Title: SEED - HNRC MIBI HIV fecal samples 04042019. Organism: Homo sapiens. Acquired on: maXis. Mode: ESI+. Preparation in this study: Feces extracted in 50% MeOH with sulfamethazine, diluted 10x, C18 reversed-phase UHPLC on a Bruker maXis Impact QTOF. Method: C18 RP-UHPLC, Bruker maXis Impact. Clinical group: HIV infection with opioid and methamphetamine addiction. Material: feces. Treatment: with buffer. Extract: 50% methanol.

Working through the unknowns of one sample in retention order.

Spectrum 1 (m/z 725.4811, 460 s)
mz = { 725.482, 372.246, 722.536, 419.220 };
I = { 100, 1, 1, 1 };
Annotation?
Tentative composition C38H70NaO11+. This ion alone may not settle the call.

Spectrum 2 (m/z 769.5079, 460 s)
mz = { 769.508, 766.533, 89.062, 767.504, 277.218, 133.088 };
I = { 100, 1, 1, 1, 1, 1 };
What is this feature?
Tentative composition C40H74NaO12+. This ion alone may not settle the call.

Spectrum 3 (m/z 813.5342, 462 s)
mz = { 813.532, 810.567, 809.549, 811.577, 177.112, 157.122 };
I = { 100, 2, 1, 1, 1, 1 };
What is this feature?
Tentative composition C42H78NaO13+. This ion alone may not settle the call.

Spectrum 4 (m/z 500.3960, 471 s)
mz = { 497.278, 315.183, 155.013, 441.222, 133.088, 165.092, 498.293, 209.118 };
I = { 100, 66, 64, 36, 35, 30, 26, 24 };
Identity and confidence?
Ion formula C28H54NO6+; adduct and structure open. A better scan would help confirm this.

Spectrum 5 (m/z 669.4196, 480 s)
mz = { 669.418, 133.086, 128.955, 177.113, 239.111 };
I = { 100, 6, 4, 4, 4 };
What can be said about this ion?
Tentative composition C34H62NaO11+.
Possible structures for C34H62O11 [M+Na]+ (probability): 43% Oxtoxynol-10, CC(C)(C)CC(C)(C)c1ccc(OCCOCCOCCOCCOCCOCCOCCOCCOCCOCCO)cc1; 57% something else
Fragment ions: 177.113: C8H17O4+; 669.418: C34H62NaO11+ precursor

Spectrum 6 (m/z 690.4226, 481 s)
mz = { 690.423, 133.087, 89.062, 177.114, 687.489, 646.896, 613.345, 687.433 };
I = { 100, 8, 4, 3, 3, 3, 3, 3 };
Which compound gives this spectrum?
Tentative composition C38H60NO10+.
Fragment ions: 613.345: C35H49O9+ (loss of C3H11NO); 690.423: C38H60NO10+ precursor

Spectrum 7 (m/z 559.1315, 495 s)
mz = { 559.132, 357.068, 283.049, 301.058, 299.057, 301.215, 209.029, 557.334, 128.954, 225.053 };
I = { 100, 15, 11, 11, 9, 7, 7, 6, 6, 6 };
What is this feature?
Likely siloxane background ion. A better scan would help confirm this.

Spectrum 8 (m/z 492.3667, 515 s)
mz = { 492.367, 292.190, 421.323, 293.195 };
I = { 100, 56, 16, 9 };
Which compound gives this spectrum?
C27H51NNaO5+; most likely C27H51NO5 as [M+Na]+. No structure assigned. Likely class: Carboxylic acids and derivatives.
Fragment ions: 292.190: C15H27NNaO3+; 492.367: C27H51NNaO5+ precursor

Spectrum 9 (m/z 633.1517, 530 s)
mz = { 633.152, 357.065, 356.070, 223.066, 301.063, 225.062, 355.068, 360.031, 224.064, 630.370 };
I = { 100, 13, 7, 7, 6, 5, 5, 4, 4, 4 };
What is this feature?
Likely siloxane background ion. A better scan would help confirm this.

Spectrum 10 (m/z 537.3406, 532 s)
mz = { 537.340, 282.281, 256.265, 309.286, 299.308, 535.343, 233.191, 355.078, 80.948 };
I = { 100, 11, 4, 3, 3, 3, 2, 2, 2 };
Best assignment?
Ion formula C28H50NaO8+; adduct and structure open. This ion alone may not settle the call.

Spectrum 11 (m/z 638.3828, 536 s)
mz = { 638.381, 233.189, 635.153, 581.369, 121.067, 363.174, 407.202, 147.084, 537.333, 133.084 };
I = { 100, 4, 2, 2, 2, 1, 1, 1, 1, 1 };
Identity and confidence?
Small ions: 121.067 C8H9O+.

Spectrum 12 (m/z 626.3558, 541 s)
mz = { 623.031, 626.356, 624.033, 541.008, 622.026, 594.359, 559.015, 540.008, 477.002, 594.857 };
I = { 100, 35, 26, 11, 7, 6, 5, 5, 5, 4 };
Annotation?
Ion formula C32H52NO11+; adduct and structure open. Some main peaks are unassigned, so the spectrum may be mixed.

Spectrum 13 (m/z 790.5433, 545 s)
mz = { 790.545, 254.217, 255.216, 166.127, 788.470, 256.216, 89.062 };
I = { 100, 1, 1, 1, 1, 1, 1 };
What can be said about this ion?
Tentative composition C45H77NO8P+. A better scan would help confirm this.

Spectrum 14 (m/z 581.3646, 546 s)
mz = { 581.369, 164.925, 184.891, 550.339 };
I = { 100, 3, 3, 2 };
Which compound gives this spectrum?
Tentative composition C40H45N4+. A better scan would help confirm this.

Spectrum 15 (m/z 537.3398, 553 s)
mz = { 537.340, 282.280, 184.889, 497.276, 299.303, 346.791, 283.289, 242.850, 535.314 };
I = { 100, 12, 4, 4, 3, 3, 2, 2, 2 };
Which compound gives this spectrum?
Tentative composition C28H50NaO8+. This ion alone may not settle the call.

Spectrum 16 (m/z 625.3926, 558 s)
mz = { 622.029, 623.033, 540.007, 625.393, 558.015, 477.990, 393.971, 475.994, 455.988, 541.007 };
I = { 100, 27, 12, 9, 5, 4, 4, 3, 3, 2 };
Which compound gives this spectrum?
Ion formula C32H58NaO10+; adduct and structure open. This ion alone may not settle the call. Some main peaks are unassigned, so the spectrum may be mixed.

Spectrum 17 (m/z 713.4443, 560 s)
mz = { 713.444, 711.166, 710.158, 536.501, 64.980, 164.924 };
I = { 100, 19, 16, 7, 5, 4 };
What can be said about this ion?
Ion formula C36H66NaO12+; adduct and structure open. This ion alone may not settle the call.

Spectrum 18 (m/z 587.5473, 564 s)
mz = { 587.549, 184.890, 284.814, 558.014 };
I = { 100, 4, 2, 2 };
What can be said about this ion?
Ion formula C36H72N2NaO2+; adduct and structure open. This ion alone may not settle the call.

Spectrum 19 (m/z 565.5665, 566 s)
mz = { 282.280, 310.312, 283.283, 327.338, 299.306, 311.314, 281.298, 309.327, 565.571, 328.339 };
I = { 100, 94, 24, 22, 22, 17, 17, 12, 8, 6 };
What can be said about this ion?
Likely N-[2-(hexadecanoylamino)ethyl]octadecanamide, CCCCCCCCCCCCCCCCCC(=O)NCCNC(=O)CCCCCCCCCCCCCCC or a close isomer (C36H72N2O2, [M+H]+). Likely class: Fatty Acyls.
Possible structures for C36H72N2O2 [M+H]+ (probability): 73% N-[2-(hexadecanoylamino)ethyl]octadecanamide, CCCCCCCCCCCCCCCCCC(=O)NCCNC(=O)CCCCCCCCCCCCCCC; 27% something else
Fragment ions: 281.298: C18H37N2+; 282.280: C18H36NO+; 299.306: C18H39N2O+; 309.327: C20H41N2+; 310.312: C20H40NO+; 327.338: C20H43N2O+; 565.571: C36H73N2O2+ precursor

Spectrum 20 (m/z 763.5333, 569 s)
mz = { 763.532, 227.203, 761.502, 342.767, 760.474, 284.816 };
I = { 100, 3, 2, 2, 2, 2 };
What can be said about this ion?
Ion formula C42H76NaO10+; adduct and structure open. This ion alone may not settle the call.

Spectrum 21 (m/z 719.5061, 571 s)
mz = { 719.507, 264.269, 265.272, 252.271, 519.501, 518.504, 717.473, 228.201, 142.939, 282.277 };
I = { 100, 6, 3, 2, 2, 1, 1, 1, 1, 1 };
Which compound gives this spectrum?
Ion formula C40H72NaO9+; adduct and structure open. This ion alone may not settle the call.

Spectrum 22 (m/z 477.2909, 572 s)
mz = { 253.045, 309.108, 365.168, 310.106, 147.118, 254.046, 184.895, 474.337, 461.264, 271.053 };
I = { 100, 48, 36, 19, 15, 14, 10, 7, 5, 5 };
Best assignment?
Small ions: 147.118 C11H15+.

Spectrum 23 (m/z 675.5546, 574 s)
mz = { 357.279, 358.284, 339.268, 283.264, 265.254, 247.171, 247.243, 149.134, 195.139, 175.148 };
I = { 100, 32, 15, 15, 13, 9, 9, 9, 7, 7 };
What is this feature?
C42H75O6+; most likely C42H74O6 as [M+H]+. No structure assigned. Likely class: Steroids and steroid derivatives.
Possible structures for C42H74O6 [M+H]+ (probability): 8% CCCCCCC(O)CCCCCCCCCCC(=O)OC1CCC2(C)C(CCC3C2CC(O)C2(C)C(C(C)CCC(=O)O)CCC32)C1 (in silico); 6% CCCCCCC(O)CCCCCCCCCCC(=O)OC1CCC2(C)C(C1)CC(O)C1C2CCC2(C)C(C(C)CCC(=O)O)CCC12 (in silico); 86% something else
Fragment ions: 149.134: C11H17+; 175.148: C13H19+; 195.139: C12H19O2+; 247.171: C16H23O2+; 247.243: C18H31+; 265.254: C18H33O+; 283.264: C18H35O2+; 339.268: C24H35O+; 357.279: C24H37O2+

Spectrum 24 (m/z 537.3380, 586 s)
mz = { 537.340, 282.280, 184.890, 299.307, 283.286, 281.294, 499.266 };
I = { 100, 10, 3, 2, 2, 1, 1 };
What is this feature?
Tentative composition C28H50NaO8+. This ion alone may not settle the call.

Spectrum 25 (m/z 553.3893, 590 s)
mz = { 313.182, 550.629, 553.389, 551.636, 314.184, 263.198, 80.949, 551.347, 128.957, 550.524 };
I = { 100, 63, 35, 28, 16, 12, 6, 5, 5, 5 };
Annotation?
Tentative composition C30H58NaO5S+.
Possible structures for C30H58O5S [M+Na]+ (probability): 42% Didodecyl 3,3'-sulphinylbispropionate, CCCCCCCCCCCCOC(=O)CC[S+]([O-])CCC(=O)OCCCCCCCCCCCC; 58% something else
Fragment ions: 263.198: C15H28NaO2+; 313.182: C15H30NaO3S+; 553.389: C30H58NaO5S+ precursor

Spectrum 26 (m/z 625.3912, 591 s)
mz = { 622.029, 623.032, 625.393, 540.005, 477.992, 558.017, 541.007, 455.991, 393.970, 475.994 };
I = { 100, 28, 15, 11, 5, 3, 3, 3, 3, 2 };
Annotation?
Ion formula C32H58NaO10+; adduct and structure open. This ion alone may not settle the call. Some main peaks are unassigned, so the spectrum may be mixed.

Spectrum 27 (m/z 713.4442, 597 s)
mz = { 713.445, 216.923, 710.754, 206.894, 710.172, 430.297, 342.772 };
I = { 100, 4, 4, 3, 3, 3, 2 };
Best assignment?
Ion formula C36H66NaO12+; adduct and structure open. This ion alone may not settle the call.

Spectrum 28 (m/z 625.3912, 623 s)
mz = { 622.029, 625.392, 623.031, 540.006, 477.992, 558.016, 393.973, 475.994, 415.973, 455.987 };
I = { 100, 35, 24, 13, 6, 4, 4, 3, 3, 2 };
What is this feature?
Ion formula C32H58NaO10+; adduct and structure open. This ion alone may not settle the call. Some main peaks are unassigned, so the spectrum may be mixed.

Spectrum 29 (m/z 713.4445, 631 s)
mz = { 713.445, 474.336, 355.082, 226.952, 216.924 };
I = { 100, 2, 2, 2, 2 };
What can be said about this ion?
C36H66NaO12+; most likely C36H66O12 as [M+Na]+. No structure assigned. This ion alone may not settle the call.

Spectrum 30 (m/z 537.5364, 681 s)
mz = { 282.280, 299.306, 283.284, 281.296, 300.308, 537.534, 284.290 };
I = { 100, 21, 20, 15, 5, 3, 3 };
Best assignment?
[M+H]+ of C34H68N2O2; a weak lead is N-[2-(hexadecanoylamino)ethyl]hexadecanamide, CCCCCCCCCCCCCCCC(=O)NCCNC(=O)CCCCCCCCCCCCCCC or something close to it. Likely class: Fatty Acyls.
Possible structures for C34H68N2O2 [M+H]+ (probability): 68% N-[2-(hexadecanoylamino)ethyl]hexadecanamide, CCCCCCCCCCCCCCCC(=O)NCCNC(=O)CCCCCCCCCCCCCCC; 32% something else
Fragment ions: 281.296: C18H37N2+; 282.280: C18H36NO+; 299.306: C18H39N2O+; 537.534: C34H69N2O2+ precursor

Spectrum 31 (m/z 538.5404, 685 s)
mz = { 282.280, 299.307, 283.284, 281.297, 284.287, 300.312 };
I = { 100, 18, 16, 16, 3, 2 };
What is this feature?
[M+H]+ of C34H68N2O2; a weak lead is N-[2-(hexadecanoylamino)ethyl]hexadecanamide, CCCCCCCCCCCCCCCC(=O)NCCNC(=O)CCCCCCCCCCCCCCC or something close to it. Likely class: Fatty Acyls. The selected precursor is its M+1 isotope peak.

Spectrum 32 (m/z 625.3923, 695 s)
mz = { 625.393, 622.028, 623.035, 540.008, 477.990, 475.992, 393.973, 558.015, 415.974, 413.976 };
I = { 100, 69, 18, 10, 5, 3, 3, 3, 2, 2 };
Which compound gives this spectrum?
Ion formula C32H58NaO10+; adduct and structure open. This ion alone may not settle the call.

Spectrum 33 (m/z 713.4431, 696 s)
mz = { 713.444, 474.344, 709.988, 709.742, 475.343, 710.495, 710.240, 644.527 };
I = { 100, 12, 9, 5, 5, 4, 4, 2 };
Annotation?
Tentative composition C36H66NaO12+. This ion alone may not settle the call.

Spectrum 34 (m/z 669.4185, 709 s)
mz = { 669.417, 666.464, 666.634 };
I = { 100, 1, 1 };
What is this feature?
Tentative composition C34H62NaO11+. This ion alone may not settle the call.
